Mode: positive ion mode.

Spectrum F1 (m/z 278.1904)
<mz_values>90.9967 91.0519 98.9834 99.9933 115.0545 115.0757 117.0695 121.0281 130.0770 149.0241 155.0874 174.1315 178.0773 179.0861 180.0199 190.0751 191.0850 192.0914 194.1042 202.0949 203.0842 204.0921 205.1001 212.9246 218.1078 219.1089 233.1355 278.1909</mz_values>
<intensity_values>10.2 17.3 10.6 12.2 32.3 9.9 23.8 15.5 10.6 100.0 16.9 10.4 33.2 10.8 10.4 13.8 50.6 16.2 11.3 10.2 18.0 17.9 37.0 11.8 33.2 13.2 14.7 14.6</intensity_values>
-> Ion formula C20H24N+; adduct and structure open. Some main peaks are unassigned, so the spectrum may be mixed. RT = 436 s

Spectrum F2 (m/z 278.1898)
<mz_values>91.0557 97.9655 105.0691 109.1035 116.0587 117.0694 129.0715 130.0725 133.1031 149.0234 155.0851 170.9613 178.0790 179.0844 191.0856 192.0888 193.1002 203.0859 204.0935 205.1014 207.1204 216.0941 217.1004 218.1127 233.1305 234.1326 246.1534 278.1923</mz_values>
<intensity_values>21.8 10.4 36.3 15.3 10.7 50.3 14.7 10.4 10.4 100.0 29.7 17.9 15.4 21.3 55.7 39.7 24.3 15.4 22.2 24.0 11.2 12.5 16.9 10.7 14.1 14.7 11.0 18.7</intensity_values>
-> Ion formula C20H24N+; adduct and structure open. Some main peaks are unassigned, so the spectrum may be mixed. RT = 439 s

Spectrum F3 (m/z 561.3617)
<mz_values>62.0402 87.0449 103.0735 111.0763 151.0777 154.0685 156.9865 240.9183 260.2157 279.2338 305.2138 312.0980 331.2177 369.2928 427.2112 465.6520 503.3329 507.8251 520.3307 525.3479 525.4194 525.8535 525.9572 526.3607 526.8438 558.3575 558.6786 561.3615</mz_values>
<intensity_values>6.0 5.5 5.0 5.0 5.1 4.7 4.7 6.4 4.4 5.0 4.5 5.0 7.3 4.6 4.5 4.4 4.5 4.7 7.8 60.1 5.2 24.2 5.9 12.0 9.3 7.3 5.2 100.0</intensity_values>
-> Small ions: 87.0449 C4H7O2+. RT = 465 s

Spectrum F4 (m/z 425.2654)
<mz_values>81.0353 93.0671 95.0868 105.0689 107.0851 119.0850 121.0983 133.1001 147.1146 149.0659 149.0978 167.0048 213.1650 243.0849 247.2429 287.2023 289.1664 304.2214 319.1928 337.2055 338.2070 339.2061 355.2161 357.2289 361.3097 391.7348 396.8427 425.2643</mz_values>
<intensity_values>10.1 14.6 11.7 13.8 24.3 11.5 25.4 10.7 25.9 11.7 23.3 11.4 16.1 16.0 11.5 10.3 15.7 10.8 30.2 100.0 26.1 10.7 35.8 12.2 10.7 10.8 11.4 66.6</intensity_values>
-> Ion formula probably C25H38NaO4+. This scan alone may not settle the call. Some main peaks are unassigned, so the spectrum may be mixed. RT = 409 s

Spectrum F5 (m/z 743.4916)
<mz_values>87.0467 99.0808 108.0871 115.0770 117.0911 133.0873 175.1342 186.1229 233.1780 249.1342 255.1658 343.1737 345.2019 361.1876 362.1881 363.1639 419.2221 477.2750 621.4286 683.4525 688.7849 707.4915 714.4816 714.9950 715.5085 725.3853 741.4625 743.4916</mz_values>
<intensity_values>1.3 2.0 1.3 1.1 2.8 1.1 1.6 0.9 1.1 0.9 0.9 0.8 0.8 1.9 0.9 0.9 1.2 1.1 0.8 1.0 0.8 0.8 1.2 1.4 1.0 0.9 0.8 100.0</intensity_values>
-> Small ions: 117.0911 C6H13O2+, 99.0808 C6H11O+. RT = 509 s

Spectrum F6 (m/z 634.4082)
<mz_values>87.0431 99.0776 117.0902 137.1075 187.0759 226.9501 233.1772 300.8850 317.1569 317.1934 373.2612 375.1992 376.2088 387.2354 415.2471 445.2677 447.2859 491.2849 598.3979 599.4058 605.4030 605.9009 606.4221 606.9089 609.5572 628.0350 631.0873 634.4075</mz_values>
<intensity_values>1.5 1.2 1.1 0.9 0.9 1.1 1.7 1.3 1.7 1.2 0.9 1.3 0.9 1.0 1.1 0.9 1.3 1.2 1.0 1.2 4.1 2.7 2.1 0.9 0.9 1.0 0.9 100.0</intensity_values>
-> Small ions: 137.1075 C8H13N2+, 87.0431 C4H7O2+. RT = 477 s

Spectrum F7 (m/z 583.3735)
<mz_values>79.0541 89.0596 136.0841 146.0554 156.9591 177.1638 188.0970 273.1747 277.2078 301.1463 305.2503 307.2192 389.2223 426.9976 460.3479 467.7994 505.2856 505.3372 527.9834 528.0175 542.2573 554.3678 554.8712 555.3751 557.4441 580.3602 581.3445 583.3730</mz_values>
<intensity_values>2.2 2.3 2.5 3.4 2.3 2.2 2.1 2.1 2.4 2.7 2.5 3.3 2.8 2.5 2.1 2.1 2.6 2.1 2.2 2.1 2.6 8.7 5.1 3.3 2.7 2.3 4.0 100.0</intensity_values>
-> Small ions: 89.0596 C4H9O2+, 79.0541 C6H7+. RT = 467 s

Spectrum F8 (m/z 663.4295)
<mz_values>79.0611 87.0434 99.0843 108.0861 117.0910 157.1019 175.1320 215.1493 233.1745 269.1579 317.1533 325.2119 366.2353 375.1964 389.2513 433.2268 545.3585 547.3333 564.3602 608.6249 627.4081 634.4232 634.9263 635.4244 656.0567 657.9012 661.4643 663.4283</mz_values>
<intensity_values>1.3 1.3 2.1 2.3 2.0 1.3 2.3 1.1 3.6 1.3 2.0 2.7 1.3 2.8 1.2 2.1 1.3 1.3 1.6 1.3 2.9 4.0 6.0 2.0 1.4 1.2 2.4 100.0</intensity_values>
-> Neutral losses: 2 H2O to 627.4081. Small ions: 157.1019 C12H13+, 87.0434 C4H7O2+. RT = 487 s

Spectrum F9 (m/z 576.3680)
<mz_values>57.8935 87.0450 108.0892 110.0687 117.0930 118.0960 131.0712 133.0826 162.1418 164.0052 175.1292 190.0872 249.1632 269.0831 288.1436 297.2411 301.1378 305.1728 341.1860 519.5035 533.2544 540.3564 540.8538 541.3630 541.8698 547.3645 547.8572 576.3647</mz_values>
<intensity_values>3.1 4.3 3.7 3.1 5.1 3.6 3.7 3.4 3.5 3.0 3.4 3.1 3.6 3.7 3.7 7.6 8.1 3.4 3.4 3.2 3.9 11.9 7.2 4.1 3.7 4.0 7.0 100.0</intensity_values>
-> Small ions: 87.0450 C4H7O2+. RT = 447 s

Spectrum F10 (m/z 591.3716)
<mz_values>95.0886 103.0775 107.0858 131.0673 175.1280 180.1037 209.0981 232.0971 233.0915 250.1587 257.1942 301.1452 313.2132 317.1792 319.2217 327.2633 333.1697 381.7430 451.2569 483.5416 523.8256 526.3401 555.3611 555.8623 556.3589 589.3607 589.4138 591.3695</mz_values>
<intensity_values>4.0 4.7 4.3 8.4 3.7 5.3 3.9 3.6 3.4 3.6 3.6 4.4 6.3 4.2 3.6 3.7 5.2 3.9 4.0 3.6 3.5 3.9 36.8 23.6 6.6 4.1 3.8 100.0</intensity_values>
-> Small ions: 107.0858 C8H11+. RT = 429 s

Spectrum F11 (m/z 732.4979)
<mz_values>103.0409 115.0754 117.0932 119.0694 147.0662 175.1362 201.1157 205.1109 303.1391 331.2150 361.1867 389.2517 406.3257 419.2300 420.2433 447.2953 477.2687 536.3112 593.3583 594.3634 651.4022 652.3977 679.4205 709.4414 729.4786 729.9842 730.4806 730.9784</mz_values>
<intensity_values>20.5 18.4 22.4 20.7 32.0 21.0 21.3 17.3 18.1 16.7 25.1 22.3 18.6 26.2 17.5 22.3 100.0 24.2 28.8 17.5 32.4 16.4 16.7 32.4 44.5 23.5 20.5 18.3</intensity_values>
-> Small ions: 119.0694 C5H11O3+. RT = 510 s

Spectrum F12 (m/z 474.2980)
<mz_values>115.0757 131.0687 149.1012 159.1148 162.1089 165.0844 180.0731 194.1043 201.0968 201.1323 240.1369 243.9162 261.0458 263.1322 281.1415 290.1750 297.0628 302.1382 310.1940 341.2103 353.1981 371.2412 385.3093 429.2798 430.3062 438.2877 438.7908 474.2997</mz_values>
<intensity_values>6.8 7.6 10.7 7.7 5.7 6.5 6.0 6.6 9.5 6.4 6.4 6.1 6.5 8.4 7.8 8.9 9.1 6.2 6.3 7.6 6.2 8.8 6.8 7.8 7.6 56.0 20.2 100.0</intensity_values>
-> Neutral losses: CO2 to 430.3062. Small ions: 115.0757 C6H11O2+. RT = 422 s

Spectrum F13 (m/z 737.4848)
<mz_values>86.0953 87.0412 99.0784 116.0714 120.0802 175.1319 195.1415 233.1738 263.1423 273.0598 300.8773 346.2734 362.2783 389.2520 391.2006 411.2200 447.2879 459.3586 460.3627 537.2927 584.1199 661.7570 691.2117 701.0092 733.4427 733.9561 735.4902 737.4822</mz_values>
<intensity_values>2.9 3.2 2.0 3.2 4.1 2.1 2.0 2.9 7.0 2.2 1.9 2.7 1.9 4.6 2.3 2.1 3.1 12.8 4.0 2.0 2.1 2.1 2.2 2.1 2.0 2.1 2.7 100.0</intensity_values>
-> Small ions: 120.0802 C8H10N+, 116.0714 C5H10NO2+. RT = 471 s

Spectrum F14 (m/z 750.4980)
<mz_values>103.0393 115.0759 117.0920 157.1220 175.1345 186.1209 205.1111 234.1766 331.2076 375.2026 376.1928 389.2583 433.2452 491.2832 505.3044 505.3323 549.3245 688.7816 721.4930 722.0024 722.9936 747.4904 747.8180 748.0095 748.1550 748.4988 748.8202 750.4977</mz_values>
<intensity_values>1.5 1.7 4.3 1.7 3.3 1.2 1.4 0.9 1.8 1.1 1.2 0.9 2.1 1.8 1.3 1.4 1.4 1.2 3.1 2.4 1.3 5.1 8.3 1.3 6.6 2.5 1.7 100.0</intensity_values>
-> Small ions: 115.0759 C6H11O2+, 103.0393 C4H7O3+. RT = 522 s

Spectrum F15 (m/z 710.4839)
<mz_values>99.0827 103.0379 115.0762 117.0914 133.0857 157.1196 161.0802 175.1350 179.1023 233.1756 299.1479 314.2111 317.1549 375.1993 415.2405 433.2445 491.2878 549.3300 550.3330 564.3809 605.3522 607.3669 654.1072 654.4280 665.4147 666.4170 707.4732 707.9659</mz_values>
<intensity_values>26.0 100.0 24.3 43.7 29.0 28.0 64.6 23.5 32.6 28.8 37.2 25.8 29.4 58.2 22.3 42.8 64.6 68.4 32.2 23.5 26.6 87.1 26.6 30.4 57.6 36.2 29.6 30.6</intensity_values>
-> Small ions: 117.0914 C6H13O2+, 115.0762 C6H11O2+, 103.0379 C4H7O3+. RT = 513 s

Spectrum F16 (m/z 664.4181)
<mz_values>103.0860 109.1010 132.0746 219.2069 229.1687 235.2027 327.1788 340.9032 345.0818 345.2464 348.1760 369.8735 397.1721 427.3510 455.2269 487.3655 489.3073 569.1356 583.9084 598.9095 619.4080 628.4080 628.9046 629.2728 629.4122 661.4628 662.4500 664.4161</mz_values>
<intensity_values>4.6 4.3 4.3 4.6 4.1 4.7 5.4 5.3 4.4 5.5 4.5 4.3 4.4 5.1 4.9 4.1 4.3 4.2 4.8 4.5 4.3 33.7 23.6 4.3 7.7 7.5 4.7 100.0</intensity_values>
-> Small ions: 109.1010 C8H13+, 103.0860 C4H11N2O+. RT = 440 s

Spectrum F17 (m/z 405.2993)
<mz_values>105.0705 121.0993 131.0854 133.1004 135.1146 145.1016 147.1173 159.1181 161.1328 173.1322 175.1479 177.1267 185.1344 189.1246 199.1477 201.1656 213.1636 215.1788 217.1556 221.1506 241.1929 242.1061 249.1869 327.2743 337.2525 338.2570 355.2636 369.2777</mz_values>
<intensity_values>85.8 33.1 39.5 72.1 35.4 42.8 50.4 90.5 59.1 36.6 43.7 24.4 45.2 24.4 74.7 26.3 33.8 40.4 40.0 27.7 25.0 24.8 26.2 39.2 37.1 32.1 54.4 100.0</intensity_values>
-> Likely formula C25H40O4 ([M+H]+, ion C25H41O4+). Class: Steroids and steroid derivatives. Estimated probability 0.82. RT = 393 s.
Annotated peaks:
  105.0705: C8H9+
  131.0854: C10H11+
  133.1004: C10H13+
  145.1016: C11H13+
  147.1173: C11H15+
  161.1328: C12H17+
  173.1322: C13H17+
  175.1479: C13H19+
  177.1267: C12H17O+
  199.1477: C15H19+
  213.1636: C16H21+ (loss of C9H20O4)
  215.1788: C16H23+ (loss of C9H18O4)
  337.2525: C24H33O+ (loss of CH8O3)
  355.2636: C24H35O2+ (loss of CH6O2)
  369.2777: C25H37O2+ (loss of 2 H2O)
Chance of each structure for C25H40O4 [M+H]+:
  7b-Hydroxy-3-oxo-5b-cholan-24-oate, COC(=O)CCC(C)C1CCC2C3C(O)CC4CC(=O)CCC4(C)C3CCC12C 0.17
  COC(=O)CCC(C)C1CCC2C3CC(=O)C4CC(O)CCC4(C)C3CCC12C 0.05
  COC(=O)CCC(C)C1CCC2C3CCC4CC(=O)CCC4(C)C3CC(O)C12C 0.04
  not listed 0.74

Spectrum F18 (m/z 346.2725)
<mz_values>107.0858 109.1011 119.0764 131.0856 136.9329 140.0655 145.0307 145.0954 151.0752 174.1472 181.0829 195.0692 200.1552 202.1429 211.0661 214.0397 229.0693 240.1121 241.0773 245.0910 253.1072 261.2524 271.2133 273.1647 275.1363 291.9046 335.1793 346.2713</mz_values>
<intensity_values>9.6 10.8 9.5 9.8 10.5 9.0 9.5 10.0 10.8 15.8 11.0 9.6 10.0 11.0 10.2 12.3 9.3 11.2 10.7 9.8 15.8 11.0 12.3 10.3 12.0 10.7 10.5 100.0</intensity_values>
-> Ion formula probably C20H37NNaO2+. This scan alone may not settle the call. RT = 434 s

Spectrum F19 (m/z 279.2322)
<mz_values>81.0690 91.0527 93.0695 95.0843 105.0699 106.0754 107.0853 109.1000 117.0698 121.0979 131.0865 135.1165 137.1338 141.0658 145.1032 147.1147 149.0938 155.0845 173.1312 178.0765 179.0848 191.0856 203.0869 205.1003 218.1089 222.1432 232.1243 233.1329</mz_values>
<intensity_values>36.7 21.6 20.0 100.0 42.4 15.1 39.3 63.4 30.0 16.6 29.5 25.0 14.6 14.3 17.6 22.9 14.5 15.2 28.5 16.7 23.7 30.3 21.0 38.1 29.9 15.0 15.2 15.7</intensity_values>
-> Ion formula C18H31O2+; adduct and structure open. Some main peaks are unassigned, so the spectrum may be mixed. RT = 395 s

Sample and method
Organism: Mus musculus
Instrument: maXis
Treatment: 6SL in drinking water
Time: day after treatment: d11
Method: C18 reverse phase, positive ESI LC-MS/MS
Material: feces
Treatment stage: Post-treatment
